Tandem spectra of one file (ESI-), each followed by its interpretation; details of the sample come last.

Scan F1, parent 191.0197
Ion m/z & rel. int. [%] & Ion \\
50.060 & 20 &  \\
59.013 & 48 & C2H3O2- loss of C4H4O5 \\
76.981 & 22 &  \\
85.029 & 44 & C4H5O2- loss of C2H2O5 \\
87.008 & 42 & C3H3O3- loss of C3H4O4 \\
88.014 & 17 &  \\
111.008 & 100 & C5H3O3- loss of CH4O4 \\
115.870 & 22 &  \\
123.953 & 19 &  \\
142.107 & 19 &  \\
158.110 & 19 &  \\
171.904 & 19 &  \\
Interpretation: [M-H]- of C6H8O7; a weak lead is Citric acid, O=C(O)CC(O)(CC(=O)O)C(=O)O or something close to it. Retention time: 7.0 min. CE 35.
Chance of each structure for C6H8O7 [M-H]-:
- Citric acid, O=C(O)CC(O)(CC(=O)O)C(=O)O 44%
- Glucaro-1,4-lactone, O=C1OC(C(O)C(=O)O)C(O)C1O 10%
- 2-(dioxiran-3-ylmethyl)-2-hydroxybutanedioic acid, O=C(O)CC(O)(CC1OO1)C(=O)O 9%
- something else 37%

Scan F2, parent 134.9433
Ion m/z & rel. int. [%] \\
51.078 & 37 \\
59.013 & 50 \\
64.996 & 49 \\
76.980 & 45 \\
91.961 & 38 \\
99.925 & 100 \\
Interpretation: Reads as inorganic or metal-containing ion. This scan alone may not settle the call. The spectrum may be mixed. Retention time: 6.9 min. CE 35.

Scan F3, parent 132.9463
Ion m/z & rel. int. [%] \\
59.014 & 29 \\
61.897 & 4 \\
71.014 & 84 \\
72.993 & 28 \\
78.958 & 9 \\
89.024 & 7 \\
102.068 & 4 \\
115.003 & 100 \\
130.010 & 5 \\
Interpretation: No annotation. The spectrum may be mixed. Retention time: 6.9 min. CE 35.

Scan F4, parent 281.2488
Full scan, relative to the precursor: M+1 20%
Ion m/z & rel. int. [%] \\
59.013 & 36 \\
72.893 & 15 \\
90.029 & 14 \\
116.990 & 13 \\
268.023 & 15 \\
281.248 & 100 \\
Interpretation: Ion formula probably C18H33O2-. Retention time: 7.0 min. CE 35.

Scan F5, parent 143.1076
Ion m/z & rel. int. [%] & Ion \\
59.014 & 100 & C2H3O2- loss of C6H12 \\
143.107 & 8 & C8H15O2- (precursor) \\
Interpretation: Likely formula C8H16O2 ([M-H]-, ion C8H15O2-). This scan alone may not settle the call. The spectrum may be mixed. Retention time: 7.0 min. CE 35.
Chance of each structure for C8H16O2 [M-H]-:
- octanoate, CCCCCCCC(=O)O 27%
- Hexyl acetate, CCCCCCOC(C)=O 3%
- something else 70%

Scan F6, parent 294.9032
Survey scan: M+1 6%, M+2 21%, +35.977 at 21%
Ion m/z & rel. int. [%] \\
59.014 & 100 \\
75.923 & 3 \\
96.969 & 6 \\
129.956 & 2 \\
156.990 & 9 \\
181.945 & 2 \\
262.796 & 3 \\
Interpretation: Probably not a sample metabolite as such: salt cluster ion, C4H6O8ClK2-. Retention time: 7.0 min. CE 35.

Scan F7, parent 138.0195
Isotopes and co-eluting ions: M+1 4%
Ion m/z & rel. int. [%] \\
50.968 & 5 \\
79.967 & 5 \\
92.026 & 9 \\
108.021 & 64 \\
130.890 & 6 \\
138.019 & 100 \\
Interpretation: Likely formula C6H5NO3 ([M-H]-, ion C6H4NO3-). Retention time: 7.0 min. CE 35.

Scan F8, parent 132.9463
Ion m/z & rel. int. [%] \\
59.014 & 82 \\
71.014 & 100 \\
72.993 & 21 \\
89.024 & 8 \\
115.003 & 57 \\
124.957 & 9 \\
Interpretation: No annotation. The spectrum may be mixed. Retention time: 7.0 min. CE 35.

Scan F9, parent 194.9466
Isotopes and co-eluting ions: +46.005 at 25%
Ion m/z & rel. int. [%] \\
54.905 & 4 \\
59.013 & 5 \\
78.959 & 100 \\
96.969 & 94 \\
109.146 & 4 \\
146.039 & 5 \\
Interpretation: Probably not a sample metabolite as such: salt cluster ion, C2H5O6PK-. Retention time: 7.0 min. CE 35.

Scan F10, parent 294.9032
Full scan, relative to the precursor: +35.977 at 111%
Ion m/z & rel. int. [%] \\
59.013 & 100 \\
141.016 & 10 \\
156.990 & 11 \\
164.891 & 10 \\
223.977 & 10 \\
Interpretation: Probably not a sample metabolite as such: salt cluster ion, C4H6O8ClK2-. Retention time: 7.0 min. CE 35.

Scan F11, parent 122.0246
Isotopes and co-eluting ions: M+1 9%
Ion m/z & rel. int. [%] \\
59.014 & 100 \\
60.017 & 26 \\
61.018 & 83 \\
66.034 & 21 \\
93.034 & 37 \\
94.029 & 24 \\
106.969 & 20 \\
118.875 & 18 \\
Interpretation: Likely formula C6H5NO2 ([M-H]-, ion C6H4NO2-). Retention time: 6.9 min. CE 35.

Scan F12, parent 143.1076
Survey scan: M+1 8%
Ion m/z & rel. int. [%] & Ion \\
59.014 & 100 & C2H3O2- loss of C6H12 \\
61.018 & 3 &  \\
78.902 & 2 &  \\
79.025 & 2 &  \\
80.916 & 4 &  \\
143.107 & 32 & C8H15O2- (precursor) \\
Interpretation: Likely formula C8H16O2 ([M-H]-, ion C8H15O2-). Retention time: 6.9 min. CE 35.
Chance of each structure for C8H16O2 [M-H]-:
- octanoate, CCCCCCCC(=O)O 27%
- Hexyl acetate, CCCCCCOC(C)=O 6%
- something else 67%

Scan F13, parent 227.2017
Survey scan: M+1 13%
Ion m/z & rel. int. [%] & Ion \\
59.014 & 79 & C2H3O2- loss of C12H24 \\
65.962 & 8 &  \\
126.154 & 7 &  \\
166.983 & 18 &  \\
218.841 & 8 &  \\
227.201 & 100 & C14H27O2- (precursor) \\
Interpretation: Likely formula C14H28O2 ([M-H]-, ion C14H27O2-). Retention time: 7.0 min. CE 35.
Chance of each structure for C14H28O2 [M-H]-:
- Dodecyl acetate, CCCCCCCCCCCCOC(C)=O 25%
- dodecan-6-yl acetate, CCCCCCC(CCCCC)OC(C)=O 3%
- something else 72%

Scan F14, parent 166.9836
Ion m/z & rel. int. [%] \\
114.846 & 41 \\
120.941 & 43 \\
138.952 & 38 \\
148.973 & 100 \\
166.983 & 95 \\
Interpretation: Reads as inorganic or metal-containing ion. Retention time: 6.9 min. CE 35.

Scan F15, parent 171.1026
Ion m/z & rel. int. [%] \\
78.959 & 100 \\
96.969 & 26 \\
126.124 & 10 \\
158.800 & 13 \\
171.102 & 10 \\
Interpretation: Ion formula probably C9H15O3-. Much of the strong signal is not assigned to this ion. The spectrum may be mixed. Retention time: 7.0 min. CE 35.

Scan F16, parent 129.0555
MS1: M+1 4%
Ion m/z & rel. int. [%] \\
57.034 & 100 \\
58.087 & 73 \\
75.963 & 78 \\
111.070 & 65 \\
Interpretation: The ion is C6H9O3-. This scan alone may not settle the call. Much of the strong signal is not assigned to this ion. Retention time: 6.9 min. CE 35.

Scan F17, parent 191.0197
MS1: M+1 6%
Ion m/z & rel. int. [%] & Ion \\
53.020 & 17 &  \\
59.013 & 50 & C2H3O2- acetate or sugar cross-ring ion \\
78.903 & 21 &  \\
85.029 & 28 & C4H5O2- loss of C2H2O5 \\
87.008 & 61 & C3H3O3- loss of C3H4O4 \\
93.887 & 19 &  \\
111.008 & 100 & C5H3O3- loss of CH4O4 \\
160.850 & 20 &  \\
Interpretation: Likely Citric acid, O=C(O)CC(O)(CC(=O)O)C(=O)O (C6H8O7, [M-H]-). Class: Carboxylic acids and derivatives. Retention time: 6.9 min. CE 35.
Chance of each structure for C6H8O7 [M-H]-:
- Citric acid, O=C(O)CC(O)(CC(=O)O)C(=O)O 89%
- something else 11%

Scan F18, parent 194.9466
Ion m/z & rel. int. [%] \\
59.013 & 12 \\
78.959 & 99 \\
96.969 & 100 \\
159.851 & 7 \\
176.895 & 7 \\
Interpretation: Probably not a sample metabolite as such: salt cluster ion, C2H5O6PK-. Retention time: 7.0 min. CE 35.

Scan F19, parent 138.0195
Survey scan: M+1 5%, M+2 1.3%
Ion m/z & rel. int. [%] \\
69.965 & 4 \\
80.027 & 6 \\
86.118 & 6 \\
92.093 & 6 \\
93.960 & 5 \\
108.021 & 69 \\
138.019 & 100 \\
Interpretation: [M-H]- of C6H5NO3; best candidate, uncertain: 2-nitrophenol, O=[N+]([O-])c1ccccc1O. Retention time: 7.1 min. CE 35.

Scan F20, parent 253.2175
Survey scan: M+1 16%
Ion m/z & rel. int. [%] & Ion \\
59.013 & 16 & C2H3O2- loss of C14H26 \\
126.019 & 4 &  \\
144.976 & 5 &  \\
214.196 & 5 &  \\
253.217 & 100 & C16H29O2- (precursor) \\
Interpretation: Likely formula C16H30O2 ([M-H]-, ion C16H29O2-). Retention time: 7.0 min. CE 35.
Chance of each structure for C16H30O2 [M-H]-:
- 11Z-Tetradecenyl acetate, CCC=CCCCCCCCCCCOC(C)=O 25%
- 12-methyltridec-11-enyl acetate, CC(=O)OCCCCCCCCCCC=C(C)C 4%
- something else 71%

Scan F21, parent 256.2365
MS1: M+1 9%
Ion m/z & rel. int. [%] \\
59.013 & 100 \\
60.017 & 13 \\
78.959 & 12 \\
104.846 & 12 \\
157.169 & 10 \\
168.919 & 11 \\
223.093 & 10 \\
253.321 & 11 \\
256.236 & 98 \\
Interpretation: Likely formula C16H32O2 ([M-H]-, ion C16H31O2-). What was isolated is the M+1 isotope of that ion. Retention time: 6.9 min. CE 35.

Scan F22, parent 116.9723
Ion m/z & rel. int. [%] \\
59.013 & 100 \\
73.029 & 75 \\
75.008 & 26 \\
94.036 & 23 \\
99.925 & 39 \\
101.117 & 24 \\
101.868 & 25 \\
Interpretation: Not annotated. Retention time: 7.0 min. CE 35.

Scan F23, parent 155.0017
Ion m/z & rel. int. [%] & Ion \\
59.014 & 100 & C2H3O2- loss of CH4O3S \\
76.969 & 2 &  \\
78.959 & 1 &  \\
94.980 & 1 &  \\
Interpretation: Ion formula probably C3H7O5S-. The call may need more than this one scan. Retention time: 7.0 min. CE 35.
Chance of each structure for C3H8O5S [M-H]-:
- LLQ, O=S(=O)(O)CC(O)CO 45%
- 2,2-dihydroxypropane-1-sulfonic acid, CC(O)(O)CS(=O)(=O)O 3%
- something else 52%

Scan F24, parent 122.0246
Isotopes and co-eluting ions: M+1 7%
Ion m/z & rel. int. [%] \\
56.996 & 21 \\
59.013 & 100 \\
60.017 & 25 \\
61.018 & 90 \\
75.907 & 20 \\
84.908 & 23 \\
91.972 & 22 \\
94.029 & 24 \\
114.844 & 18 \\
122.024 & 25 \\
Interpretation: Likely formula C6H5NO2 ([M-H]-, ion C6H4NO2-). Retention time: 7.0 min. CE 35.

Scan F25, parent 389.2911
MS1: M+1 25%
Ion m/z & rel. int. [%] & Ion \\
59.014 & 100 & C2H3O2- \\
78.959 & 9 &  \\
101.948 & 4 &  \\
137.828 & 5 &  \\
140.026 & 5 &  \\
Interpretation: Ion formula probably C21H41O6-. Retention time: 6.9 min. CE 35.

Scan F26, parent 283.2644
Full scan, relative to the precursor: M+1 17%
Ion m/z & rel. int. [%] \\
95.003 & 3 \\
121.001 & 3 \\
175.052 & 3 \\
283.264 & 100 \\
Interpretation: Ion formula probably C18H35O2-. Retention time: 7.0 min. CE 35.

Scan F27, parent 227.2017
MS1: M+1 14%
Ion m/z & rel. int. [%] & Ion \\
59.014 & 100 & C2H3O2- loss of C12H24 \\
77.961 & 7 &  \\
174.108 & 7 &  \\
227.201 & 92 & C14H27O2- (precursor) \\
Interpretation: Likely formula C14H28O2 ([M-H]-, ion C14H27O2-). Retention time: 7.1 min. CE 35.
Chance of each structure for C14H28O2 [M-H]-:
- Dodecyl acetate, CCCCCCCCCCCCOC(C)=O 25%
- dodecan-6-yl acetate, CCCCCCC(CCCCC)OC(C)=O 5%
- 10-methylundecyl acetate, CC(=O)OCCCCCCCCCC(C)C 4%
- something else 66%

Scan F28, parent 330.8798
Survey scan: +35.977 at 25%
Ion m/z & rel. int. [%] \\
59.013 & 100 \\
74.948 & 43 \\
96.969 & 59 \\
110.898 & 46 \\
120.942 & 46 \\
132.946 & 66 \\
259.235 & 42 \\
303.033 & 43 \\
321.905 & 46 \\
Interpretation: Reads as inorganic or metal-containing ion. Retention time: 7.0 min. CE 35.

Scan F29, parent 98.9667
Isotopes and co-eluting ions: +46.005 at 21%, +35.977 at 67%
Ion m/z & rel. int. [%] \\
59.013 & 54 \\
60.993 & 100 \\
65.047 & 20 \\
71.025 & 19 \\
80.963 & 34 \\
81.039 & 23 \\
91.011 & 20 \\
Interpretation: Not annotated. Retention time: 7.0 min. CE 35.

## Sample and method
Organism or sample type: Vibrio cholerae
Instrument: Thermo Fusion Orbitrap
Run details: strain: N16961 background; method: hilic neg; material: bacterial cells; sample source: Bacterial origin; factor: mutanat
Title: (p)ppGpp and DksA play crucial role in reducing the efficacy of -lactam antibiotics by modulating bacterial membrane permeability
